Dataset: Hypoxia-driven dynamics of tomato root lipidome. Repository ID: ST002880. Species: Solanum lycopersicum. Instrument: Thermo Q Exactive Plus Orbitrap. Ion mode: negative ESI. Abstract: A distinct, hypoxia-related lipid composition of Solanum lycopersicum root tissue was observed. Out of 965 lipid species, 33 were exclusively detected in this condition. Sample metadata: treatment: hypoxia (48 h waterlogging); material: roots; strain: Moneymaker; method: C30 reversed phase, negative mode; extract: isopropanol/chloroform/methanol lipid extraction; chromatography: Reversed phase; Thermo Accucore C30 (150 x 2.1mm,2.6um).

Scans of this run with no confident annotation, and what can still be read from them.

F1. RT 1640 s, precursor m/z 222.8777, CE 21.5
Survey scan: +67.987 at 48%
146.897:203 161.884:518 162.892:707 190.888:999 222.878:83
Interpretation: Reads as inorganic or metal-containing ion.

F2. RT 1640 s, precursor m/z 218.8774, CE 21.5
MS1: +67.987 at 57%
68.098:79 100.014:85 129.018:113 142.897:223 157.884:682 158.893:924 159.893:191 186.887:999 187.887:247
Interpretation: Reads as inorganic or metal-containing ion.

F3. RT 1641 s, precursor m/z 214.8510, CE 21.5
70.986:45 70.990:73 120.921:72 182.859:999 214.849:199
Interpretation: Reads as inorganic or metal-containing ion. A better scan would help confirm this. The spectrum may be mixed.
